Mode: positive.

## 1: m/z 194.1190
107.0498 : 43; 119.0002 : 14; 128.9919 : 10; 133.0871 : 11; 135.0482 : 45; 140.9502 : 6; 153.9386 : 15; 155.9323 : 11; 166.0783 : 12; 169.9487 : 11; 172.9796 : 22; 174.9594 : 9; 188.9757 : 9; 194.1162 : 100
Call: Tentative composition C11H16NO2+. This scan alone may not settle the call. Retention 6.3 min.

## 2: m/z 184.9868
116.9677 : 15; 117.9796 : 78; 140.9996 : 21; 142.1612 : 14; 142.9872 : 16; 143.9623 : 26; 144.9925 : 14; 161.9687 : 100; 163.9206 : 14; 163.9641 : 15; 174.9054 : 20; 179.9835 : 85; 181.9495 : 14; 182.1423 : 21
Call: Reads as inorganic or metal-containing ion. Confidence 0.80. Retention 6.8 min.

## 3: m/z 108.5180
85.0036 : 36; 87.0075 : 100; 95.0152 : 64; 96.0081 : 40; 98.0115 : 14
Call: No confident match or formula. Retention 5.9 min.

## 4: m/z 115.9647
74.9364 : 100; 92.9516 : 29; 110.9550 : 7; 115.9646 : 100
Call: Probably not a sample metabolite as such: nickel adduct ion, NiC2H4NO+. Confidence 0.61. Retention 7.8 min.

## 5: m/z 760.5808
184.0735 : 100 (C5H15NO4P+); 185.0729 : 4; 760.5869 : 30 (C42H83NO8P+ (precursor))
Call: C42H83NO8P+; most likely C42H82NO8P as [M+H]+. No structure assigned. Class: Glycerophospholipids. Confidence 0.93. Retention 7.6 min.

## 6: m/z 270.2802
85.1028 : 7; 98.0982 : 3; 116.1078 : 3 (C6H14NO+); 152.1557 : 5; 169.0144 : 4; 204.9362 : 3; 213.8745 : 4; 214.2195 : 5; 221.1553 : 4; 228.2337 : 68 (C14H30NO+ loss of C3H6); 229.2358 : 12; 236.9439 : 3; 265.9219 : 3; 270.2802 : 100 (C17H36NO+ (precursor))
Call: C17H36NO+; most likely C17H35NO as [M+H]+. No structure assigned. This scan alone may not settle the call. Confidence 0.82. Retention 6.7 min.

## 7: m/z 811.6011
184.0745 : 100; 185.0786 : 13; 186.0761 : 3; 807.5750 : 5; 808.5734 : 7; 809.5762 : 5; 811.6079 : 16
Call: Tentatively the lipid PC 38:4 (C46H84NO8P, [M+H]+). What was isolated is the M+1 isotope of that ion. Confidence 0.50. Retention 6.7 min.

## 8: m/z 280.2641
83.0852 : 7 (C6H11+); 95.0851 : 9 (C7H11+); 97.1015 : 7 (C7H13+); 100.0778 : 6; 109.1038 : 9; 111.1172 : 8 (C8H15+); 121.1014 : 11 (C9H13+); 161.1344 : 6; 184.1686 : 7 (C11H22NO+ loss of C7H12); 245.2274 : 21 (C18H29+ loss of H2O + NH3); 246.2315 : 8; 263.2364 : 55 (C18H31O+ loss of NH3); 264.2414 : 11; 280.2650 : 100 (C18H34NO+ (precursor))
Call: Tentatively the lipid FA 18:2 amide (C18H33NO, [M+H]+). Confidence 0.56. Retention 5.6 min.

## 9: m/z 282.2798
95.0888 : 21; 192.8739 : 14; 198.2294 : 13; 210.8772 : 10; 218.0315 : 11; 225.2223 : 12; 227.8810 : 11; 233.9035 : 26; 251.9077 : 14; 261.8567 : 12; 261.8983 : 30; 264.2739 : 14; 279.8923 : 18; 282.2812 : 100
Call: Tentative composition C18H36NO+. Much of the strong signal is not assigned to this ion. Retention 8.5 min.

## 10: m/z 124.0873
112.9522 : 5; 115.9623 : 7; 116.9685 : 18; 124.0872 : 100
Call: Tentative composition C6H10N3+. Retention 8.6 min.

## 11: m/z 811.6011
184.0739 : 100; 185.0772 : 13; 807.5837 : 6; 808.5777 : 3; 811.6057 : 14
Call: Tentatively the lipid PC 38:4 (C46H84NO8P, [M+H]+). What was isolated is the M+1 isotope of that ion. Confidence 0.63. Retention 7.1 min.

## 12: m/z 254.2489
81.0705 : 3 (C6H9+); 83.0862 : 4 (C6H11+); 85.1013 : 4 (C6H13+); 97.0628 : 2; 97.1022 : 5 (C7H13+); 100.0733 : 2; 111.0836 : 2; 114.0917 : 3 (C6H12NO+); 128.1060 : 3 (C7H14NO+); 139.1100 : 4; 219.2105 : 8 (C16H27+ loss of H2O + NH3); 237.2211 : 14 (C16H29O+ loss of NH3); 238.2271 : 3; 254.2483 : 100 (C16H32NO+ (precursor))
Call: Tentatively the lipid FA 16:1 amide (C16H31NO, [M+H]+). Confidence 0.53. Retention 5.2 min.

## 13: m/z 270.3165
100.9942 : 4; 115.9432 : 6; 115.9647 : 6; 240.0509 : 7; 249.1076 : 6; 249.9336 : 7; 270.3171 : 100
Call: Tentative composition C18H40N+. This scan alone may not settle the call. Retention 5.2 min.

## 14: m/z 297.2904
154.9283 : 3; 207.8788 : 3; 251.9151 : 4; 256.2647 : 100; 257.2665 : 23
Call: Tentative formulas, best first: C18H37N2O+ (score 0.13, explains 27%). Retention 8.1 min.

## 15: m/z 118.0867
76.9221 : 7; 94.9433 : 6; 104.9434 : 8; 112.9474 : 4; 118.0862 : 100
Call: Composition C5H12NO2+; not identified further. Retention 5.4 min.

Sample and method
Organism or sample type: Mus musculus
Mass spectrometer: Bruker impact HD (Q-TOF)
Run details: material: serum; time: embryonic day 17.5
Project: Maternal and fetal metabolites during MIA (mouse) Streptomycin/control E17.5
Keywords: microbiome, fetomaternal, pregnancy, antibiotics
